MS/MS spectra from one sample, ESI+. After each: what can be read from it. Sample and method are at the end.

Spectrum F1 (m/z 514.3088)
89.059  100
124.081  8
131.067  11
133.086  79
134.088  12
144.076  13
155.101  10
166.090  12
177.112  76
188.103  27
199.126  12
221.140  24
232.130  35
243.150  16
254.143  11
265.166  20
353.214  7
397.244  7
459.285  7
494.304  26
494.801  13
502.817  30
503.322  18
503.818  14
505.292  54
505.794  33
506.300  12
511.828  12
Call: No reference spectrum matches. No confident formula. Small ions: 89.059 C4H9O2+. Possible markers: 89.059 (polyethylene glycol unit). Elutes at 3.4 min.

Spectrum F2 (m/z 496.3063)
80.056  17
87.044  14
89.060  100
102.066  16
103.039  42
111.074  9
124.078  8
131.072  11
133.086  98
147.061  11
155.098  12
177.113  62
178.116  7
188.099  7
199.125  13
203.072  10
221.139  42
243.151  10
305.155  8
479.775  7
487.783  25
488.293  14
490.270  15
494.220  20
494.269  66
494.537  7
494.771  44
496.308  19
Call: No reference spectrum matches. No confident formula. Small ions: 103.039 C4H7O3+, 89.060 C4H9O2+, 87.044 C4H7O2+. Possible markers: 89.060 (polyethylene glycol unit). Elutes at 3.4 min.

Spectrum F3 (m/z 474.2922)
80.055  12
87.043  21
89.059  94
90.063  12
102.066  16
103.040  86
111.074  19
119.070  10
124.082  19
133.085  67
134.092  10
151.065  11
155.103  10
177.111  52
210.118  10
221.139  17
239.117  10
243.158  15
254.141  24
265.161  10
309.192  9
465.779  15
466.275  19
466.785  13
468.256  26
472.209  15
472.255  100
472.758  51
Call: Tentative composition C20H44NO11+. This scan alone may not settle the call. Elutes at 3.3 min.

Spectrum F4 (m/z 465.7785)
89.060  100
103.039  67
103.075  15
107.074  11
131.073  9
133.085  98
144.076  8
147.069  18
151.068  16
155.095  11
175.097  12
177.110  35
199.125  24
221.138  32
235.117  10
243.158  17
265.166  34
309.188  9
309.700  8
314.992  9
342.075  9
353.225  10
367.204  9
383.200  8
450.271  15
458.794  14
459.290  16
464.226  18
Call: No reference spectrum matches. No confident formula. Small ions: 103.039 C4H7O3+, 89.060 C4H9O2+. Possible markers: 89.060 (polyethylene glycol unit). Elutes at 3.4 min.

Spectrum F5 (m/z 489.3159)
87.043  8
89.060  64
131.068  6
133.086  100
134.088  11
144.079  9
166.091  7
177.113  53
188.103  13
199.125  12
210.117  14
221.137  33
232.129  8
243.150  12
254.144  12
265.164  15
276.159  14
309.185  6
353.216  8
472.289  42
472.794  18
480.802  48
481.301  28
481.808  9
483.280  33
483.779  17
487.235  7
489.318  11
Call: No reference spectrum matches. No confident formula. Mass differences fit NH3 to 472.289. Small ions: 89.060 C4H9O2+, 87.043 C4H7O2+. Possible markers: 89.060 (polyethylene glycol unit). Elutes at 3.4 min.

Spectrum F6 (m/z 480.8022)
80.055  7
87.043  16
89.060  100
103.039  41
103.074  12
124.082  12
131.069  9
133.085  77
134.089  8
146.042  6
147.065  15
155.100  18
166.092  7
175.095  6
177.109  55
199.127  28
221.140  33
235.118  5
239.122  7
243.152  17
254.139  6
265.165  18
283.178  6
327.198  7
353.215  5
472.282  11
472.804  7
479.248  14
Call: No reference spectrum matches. No confident formula. Small ions: 103.039 C4H7O3+, 89.060 C4H9O2+, 87.043 C4H7O2+. Possible markers: 89.060 (polyethylene glycol unit). Elutes at 3.4 min.

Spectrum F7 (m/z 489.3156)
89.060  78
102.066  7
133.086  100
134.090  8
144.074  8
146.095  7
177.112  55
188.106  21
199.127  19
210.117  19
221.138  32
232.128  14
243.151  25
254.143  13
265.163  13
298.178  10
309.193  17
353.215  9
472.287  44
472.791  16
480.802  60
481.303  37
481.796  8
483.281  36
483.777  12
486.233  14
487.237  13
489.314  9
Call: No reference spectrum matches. No confident formula. Mass differences fit NH3 to 472.287. Small ions: 146.095 C10H12N+, 89.060 C4H9O2+. Possible markers: 89.060 (polyethylene glycol unit). Elutes at 3.4 min.

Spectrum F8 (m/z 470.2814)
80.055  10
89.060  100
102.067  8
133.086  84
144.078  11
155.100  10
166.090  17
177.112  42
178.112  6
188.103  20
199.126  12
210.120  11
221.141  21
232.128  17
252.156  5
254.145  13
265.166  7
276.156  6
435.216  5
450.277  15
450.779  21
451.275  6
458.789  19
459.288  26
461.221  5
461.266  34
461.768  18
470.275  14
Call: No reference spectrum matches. No confident formula. Small ions: 89.060 C4H9O2+. Possible markers: 89.060 (polyethylene glycol unit). Elutes at 3.3 min.

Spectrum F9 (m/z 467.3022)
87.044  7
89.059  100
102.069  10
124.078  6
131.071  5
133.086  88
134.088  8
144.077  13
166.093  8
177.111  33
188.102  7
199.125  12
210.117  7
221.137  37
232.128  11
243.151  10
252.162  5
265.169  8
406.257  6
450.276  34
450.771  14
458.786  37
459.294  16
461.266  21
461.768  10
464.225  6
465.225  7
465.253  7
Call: Tentative composition C26H43O7+. This scan alone may not settle the call. Confidence 0.68. Elutes at 3.3 min.

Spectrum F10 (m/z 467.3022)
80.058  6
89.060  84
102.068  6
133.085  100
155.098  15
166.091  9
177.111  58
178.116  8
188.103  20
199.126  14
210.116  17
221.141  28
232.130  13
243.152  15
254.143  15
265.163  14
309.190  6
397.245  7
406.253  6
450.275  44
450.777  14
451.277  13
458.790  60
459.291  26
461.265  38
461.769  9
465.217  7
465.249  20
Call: Tentative composition C26H43O7+. This scan alone may not settle the call. Elutes at 3.3 min.

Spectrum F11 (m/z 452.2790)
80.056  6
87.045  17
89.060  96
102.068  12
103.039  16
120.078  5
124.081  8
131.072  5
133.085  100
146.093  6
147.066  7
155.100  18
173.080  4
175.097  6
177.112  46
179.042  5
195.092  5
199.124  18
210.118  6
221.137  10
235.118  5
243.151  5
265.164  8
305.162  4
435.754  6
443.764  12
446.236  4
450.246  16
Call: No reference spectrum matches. No confident formula. Small ions: 103.039 C4H7O3+, 89.060 C4H9O2+. Possible markers: 89.060 (polyethylene glycol unit). Elutes at 3.3 min.

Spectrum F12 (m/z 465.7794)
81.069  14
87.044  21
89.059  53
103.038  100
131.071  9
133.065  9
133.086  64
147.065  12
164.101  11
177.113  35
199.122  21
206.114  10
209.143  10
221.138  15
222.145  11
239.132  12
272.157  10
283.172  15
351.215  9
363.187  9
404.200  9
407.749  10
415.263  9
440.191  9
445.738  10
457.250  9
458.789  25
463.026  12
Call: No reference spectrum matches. No confident formula. Small ions: 103.038 C4H7O3+, 89.059 C4H9O2+, 87.044 C4H7O2+, 81.069 C6H9+. Possible markers: 89.059 (polyethylene glycol unit). Elutes at 3.4 min.

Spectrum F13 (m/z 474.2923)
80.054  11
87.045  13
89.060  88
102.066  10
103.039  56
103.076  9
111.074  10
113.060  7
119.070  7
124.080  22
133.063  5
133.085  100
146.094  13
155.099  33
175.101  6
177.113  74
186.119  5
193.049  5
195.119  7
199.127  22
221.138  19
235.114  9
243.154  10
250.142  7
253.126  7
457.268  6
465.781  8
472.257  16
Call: Tentative composition C20H44NO11+. Confidence 0.50. Elutes at 3.4 min.

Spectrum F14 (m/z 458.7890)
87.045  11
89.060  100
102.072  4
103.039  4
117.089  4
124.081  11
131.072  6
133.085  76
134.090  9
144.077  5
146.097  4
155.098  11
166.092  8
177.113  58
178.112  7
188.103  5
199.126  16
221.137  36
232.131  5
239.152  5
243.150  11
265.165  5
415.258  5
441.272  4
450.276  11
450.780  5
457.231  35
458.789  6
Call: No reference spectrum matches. No confident formula. Small ions: 89.060 C4H9O2+, 87.045 C4H7O2+. Possible markers: 89.060 (polyethylene glycol unit). Elutes at 3.3 min.

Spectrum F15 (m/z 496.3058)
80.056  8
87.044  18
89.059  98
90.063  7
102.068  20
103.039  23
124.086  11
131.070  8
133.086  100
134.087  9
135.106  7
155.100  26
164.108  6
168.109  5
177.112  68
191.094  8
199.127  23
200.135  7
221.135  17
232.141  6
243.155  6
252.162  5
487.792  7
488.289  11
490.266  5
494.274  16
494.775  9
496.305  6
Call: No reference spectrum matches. No confident formula. Small ions: 103.039 C4H7O3+, 89.059 C4H9O2+, 87.044 C4H7O2+. Possible markers: 89.059 (polyethylene glycol unit). Elutes at 3.4 min.

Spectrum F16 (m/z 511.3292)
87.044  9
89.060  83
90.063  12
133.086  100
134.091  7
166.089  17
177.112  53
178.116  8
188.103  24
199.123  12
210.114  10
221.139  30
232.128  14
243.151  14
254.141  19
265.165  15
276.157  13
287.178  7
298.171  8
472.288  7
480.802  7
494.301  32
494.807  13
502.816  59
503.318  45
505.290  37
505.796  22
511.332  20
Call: Tentative composition C28H47O8+. This scan alone may not settle the call. Confidence 0.80. Elutes at 3.4 min.

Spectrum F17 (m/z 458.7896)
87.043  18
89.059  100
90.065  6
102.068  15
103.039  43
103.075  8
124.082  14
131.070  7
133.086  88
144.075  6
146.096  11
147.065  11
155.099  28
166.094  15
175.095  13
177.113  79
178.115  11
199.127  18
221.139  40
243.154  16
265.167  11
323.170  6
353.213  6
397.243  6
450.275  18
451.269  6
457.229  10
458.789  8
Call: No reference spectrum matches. No confident formula. Small ions: 146.096 C10H12N+, 103.039 C4H7O3+, 89.059 C4H9O2+, 87.043 C4H7O2+. Possible markers: 89.059 (polyethylene glycol unit). Elutes at 3.3 min.

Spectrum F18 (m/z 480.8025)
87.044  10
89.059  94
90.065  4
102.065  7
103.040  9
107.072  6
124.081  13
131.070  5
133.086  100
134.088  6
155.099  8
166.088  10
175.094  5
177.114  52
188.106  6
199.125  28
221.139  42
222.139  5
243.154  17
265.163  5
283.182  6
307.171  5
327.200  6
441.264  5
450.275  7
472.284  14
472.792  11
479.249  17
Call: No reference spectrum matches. No confident formula. Small ions: 103.040 C4H7O3+, 102.065 C3H8N3O+, 89.059 C4H9O2+, 87.044 C4H7O2+. Possible markers: 89.059 (polyethylene glycol unit). Elutes at 3.4 min.

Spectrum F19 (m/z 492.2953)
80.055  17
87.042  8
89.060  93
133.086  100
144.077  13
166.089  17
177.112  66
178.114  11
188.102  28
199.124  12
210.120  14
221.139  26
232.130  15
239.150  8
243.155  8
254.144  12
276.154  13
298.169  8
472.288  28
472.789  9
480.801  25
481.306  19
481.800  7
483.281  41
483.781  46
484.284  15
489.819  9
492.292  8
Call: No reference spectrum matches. No confident formula. Mass differences fit HF to 472.288. Small ions: 89.060 C4H9O2+. Possible markers: 89.060 (polyethylene glycol unit). Elutes at 3.4 min.

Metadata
Organism or sample type: Homo sapiens
MS platform: maXis
Study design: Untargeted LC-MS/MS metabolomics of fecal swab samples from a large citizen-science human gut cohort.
Material: feces
Extract: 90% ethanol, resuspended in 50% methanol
Clinical group: unhealthy (not otherwise specified)
Study: AmericanGut3K dataset
Keywords: Fecal
